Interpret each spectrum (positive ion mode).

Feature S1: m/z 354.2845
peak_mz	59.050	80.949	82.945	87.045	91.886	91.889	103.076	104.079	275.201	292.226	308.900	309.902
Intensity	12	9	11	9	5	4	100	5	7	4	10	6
ann	C3H7O+	-	-	C4H7O2+	-	-	C5H11O2+	-	-	-	-	-
Annotation: Likely formula C17H36O6 ([M+NH4]+, ion C17H40NO6+). Class: Organooxygen compounds. Estimated probability 0.83. RT 298 s.
Possible structures for C17H36O6 [M+NH4]+ (probability): CCCCCCOCCOCCOCCOCCOCCOC: 0.15; other: 0.85

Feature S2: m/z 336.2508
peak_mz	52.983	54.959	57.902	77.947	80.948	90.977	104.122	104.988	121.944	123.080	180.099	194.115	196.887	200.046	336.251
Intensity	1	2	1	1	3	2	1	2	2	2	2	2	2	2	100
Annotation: Ion formula probably C18H35NNaO3+. A better scan would help confirm this. RT 297 s.

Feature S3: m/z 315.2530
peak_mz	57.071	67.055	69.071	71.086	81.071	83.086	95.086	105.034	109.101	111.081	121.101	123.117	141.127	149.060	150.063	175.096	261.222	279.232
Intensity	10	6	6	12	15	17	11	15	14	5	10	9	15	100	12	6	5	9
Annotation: Ion formula C18H35O4+; adduct and structure open. RT 312 s.

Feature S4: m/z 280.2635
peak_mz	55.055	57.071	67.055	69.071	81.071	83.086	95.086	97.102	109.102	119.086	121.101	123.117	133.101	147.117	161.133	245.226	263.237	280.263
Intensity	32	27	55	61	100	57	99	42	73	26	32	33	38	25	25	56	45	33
ann	C4H7+	C4H9+	C5H7+	C5H9+	C6H9+ (loss of C12H25NO)	C6H11+ (loss of C12H23NO)	C7H11+ (loss of C11H23NO)	C7H13+ (loss of C11H21NO)	C8H13+ (loss of C10H21NO)	C9H11+ (loss of C9H23NO)	C9H13+ (loss of C9H21NO)	C9H15+ (loss of C9H19NO)	C10H13+ (loss of C8H21NO)	C11H15+ (loss of C7H19NO)	-	C18H29+ (loss of H2O + NH3)	C18H31O+ (loss of NH3)	C18H34NO+ precursor
Annotation: A weak lead: FA 18:2 amide, C18H33NO, [M+H]+. Estimated probability 0.66. RT 309 s.

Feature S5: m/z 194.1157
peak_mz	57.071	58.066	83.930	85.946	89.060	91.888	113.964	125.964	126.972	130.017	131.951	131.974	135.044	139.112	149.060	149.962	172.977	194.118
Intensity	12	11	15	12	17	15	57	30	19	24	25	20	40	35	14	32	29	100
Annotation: Reads as inorganic or metal-containing ion. A better scan would help confirm this. Estimated probability 0.78. RT 316 s.

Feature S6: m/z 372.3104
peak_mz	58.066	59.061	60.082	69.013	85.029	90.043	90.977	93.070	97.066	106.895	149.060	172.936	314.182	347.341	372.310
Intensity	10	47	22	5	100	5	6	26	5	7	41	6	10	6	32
ann	C3H8N+	-	C3H10N+	-	C4H5O2+	-	-	C7H9+	C6H9O+	-	C9H9O2+	-	-	-	C21H42NO4+ precursor
Annotation: Ion formula probably C21H42NO4+. Estimated probability 0.80. RT 302 s.

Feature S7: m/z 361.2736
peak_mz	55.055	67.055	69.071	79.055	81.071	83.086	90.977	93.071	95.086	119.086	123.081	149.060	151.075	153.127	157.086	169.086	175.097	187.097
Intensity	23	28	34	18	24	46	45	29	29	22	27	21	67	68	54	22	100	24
ann	C4H7+	C5H7+	C5H9+	C6H7+	C6H9+	C6H11+	-	C7H9+	C7H11+	C9H11+	C8H11O+	C9H9O2+	C9H11O2+	C10H17O+	C8H13O3+	C9H13O3+ (loss of C14H24)	-	-
Annotation: Ion formula C23H37O3+; adduct and structure open. Estimated probability 0.93. RT 300 s.

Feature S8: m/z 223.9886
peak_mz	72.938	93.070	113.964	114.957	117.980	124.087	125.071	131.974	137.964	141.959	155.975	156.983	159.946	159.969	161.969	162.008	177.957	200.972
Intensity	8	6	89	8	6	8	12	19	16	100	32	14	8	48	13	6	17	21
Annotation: Reads as inorganic or metal-containing ion. Estimated probability 0.80. RT 307 s.

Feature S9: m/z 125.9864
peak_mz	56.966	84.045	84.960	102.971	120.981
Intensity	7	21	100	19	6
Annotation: Probably not a sample metabolite as such: calcium adduct ion, CaC3H4NO2+. Estimated probability 0.65. RT 293 s.

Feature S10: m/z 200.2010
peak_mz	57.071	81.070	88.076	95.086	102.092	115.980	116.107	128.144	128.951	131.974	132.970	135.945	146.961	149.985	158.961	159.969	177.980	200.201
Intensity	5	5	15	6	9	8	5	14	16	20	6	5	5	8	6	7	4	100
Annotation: Likely formula C12H25NO ([M+H]+, ion C12H26NO+). RT 310 s.

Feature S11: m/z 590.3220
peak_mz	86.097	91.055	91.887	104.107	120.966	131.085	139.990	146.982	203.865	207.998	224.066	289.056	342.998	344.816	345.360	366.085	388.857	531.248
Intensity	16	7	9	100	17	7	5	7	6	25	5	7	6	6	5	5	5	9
ann	C5H12N+	C7H7+	-	C5H14NO+	-	C10H11+	-	C2H5NaO4P+	-	C3H8NNaO6P+	C5H16NNaO5P+	-	-	-	-	-	-	-
Annotation: A weak lead: LPC 22:6, C30H50NO7P, [M+Na]+. Estimated probability 0.63. RT 308 s.

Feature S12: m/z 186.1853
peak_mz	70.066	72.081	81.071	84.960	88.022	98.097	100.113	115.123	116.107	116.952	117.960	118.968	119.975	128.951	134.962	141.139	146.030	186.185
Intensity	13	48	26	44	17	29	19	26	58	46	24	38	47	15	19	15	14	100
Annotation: Ion formula C11H24NO+; adduct and structure open. Much of the strong signal is not assigned to this ion. RT 292 s.

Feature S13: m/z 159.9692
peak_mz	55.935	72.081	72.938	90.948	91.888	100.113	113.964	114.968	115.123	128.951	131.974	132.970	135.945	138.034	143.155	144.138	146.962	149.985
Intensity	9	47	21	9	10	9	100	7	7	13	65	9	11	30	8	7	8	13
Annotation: Reads as inorganic or metal-containing ion. Estimated probability 0.80. RT 290 s.

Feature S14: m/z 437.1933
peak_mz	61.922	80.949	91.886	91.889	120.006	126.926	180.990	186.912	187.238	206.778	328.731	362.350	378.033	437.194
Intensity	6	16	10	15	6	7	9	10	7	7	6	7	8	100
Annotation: Ion formula probably C24H30NaO6+. A better scan would help confirm this. RT 298 s.

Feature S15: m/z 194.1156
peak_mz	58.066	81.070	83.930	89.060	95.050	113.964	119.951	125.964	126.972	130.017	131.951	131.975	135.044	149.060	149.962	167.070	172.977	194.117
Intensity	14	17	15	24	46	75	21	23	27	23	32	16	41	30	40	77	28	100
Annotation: Reads as inorganic or metal-containing ion. A better scan would help confirm this. Estimated probability 0.78. RT 295 s.

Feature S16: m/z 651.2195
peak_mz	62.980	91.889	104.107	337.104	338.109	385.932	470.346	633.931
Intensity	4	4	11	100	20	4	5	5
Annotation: Ion formula probably C36H36NaO10+. A better scan would help confirm this. RT 303 s.

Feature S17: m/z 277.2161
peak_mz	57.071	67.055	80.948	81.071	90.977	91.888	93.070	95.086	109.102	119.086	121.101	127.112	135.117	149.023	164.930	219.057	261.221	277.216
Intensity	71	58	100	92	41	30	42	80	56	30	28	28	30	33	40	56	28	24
ann	C4H9+	C5H7+	-	C6H9+ (loss of C12H20O2)	-	-	C7H9+ (loss of C11H20O2)	C7H11+ (loss of C11H18O2)	C8H13+ (loss of C10H16O2)	C9H11+ (loss of C9H18O2)	C9H13+ (loss of C9H16O2)	C8H15O+ (loss of C10H14O)	C10H15+ (loss of C8H14O2)	-	-	-	-	C18H29O2+ precursor
Annotation: Ion formula C18H29O2+; adduct and structure open. May be an in-source fragment. Estimated probability 1.00. RT 292 s.

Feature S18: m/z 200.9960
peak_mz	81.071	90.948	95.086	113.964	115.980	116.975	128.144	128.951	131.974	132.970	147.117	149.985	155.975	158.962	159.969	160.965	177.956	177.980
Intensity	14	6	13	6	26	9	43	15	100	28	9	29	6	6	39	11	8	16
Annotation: Reads as inorganic or metal-containing ion. Estimated probability 0.80. RT 295 s.

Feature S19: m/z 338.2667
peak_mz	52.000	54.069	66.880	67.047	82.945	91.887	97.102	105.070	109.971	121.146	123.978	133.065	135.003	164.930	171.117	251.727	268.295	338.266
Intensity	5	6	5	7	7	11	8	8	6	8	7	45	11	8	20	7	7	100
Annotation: Ion formula C18H37NNaO3+; adduct and structure open. This ion alone may not settle the call. RT 296 s.

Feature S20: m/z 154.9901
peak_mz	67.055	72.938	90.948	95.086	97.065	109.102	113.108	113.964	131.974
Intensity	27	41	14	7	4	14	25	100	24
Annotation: Probably not a sample metabolite as such: iron adduct ion, FeC4H7N2O+. Estimated probability 0.94. RT 305 s.

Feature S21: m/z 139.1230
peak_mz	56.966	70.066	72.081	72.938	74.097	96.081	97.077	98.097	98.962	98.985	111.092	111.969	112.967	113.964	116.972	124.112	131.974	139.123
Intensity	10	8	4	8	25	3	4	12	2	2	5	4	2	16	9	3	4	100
ann	-	C4H8N+ (loss of C4H7N)	C4H10N+ (loss of C4H5N)	-	C4H12N+ (loss of C4H3N)	C6H10N+ (loss of C2H5N)	C5H9N2+ (loss of C3H6)	C6H12N+ (loss of C2H3N)	-	-	C6H11N2+ (loss of C2H4)	-	-	-	-	-	-	C8H15N2+ precursor
Annotation: Ion formula probably C8H15N2+. This spectrum alone may not be enough to confirm it. Estimated probability 0.83. RT 299 s.

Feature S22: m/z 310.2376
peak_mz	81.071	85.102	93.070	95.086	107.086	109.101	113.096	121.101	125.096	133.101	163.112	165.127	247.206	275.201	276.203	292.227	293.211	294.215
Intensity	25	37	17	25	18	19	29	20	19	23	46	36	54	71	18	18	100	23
ann	C6H9+	C6H13+	C7H9+	C7H11+	C8H11+	C8H13+	C7H13O+ (loss of C11H19NO2)	C9H13+ (loss of C9H19NO3)	C8H13O+ (loss of C10H19NO2)	C10H13+ (loss of C8H19NO3)	C11H15O+ (loss of C7H17NO2)	C11H17O+ (loss of C7H15NO2)	C17H27O+ (loss of CH5NO2)	C18H27O2+ (loss of H2O + NH3)	-	-	C18H29O3+ (loss of NH3)	-
Annotation: A weak lead: FA 18:3;O2 amide, C18H31NO3, [M+H]+. Estimated probability 0.53. RT 291 s.

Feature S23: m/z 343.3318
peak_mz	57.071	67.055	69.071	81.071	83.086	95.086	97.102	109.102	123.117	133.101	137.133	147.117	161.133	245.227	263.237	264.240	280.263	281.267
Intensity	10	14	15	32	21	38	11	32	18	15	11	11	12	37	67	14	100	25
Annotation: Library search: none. Ranked ion formulas (unconfirmed): C20H43N2O2+ (score 0.42, explains 72%). Small ions: 137.133 C10H17+, 133.101 C10H13+, 123.117 C9H15+, 109.102 C8H13+, 97.102 C7H13+, 95.086 C7H11+, 83.086 C6H11+, 81.071 C6H9+, 69.071 C5H9+, 67.055 C5H7+. RT 305 s.

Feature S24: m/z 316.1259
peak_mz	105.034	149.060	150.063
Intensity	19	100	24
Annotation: Ion formula probably C18H19O5+. What was isolated is the M+1 isotope of that ion. Estimated probability 0.74. RT 303 s.

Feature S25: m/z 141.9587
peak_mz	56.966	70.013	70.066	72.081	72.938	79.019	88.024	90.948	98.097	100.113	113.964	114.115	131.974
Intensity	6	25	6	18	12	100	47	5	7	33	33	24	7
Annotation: Probably not a sample metabolite as such: iron adduct ion, FeC3H4NO2+. A better scan would help confirm this. Estimated probability 0.95. RT 316 s.

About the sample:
Organism or sample type: Homo sapiens
Acquired on: Q Exactive
Study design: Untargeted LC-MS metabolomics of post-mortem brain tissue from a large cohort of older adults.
This injection: material: brain tissue
Title: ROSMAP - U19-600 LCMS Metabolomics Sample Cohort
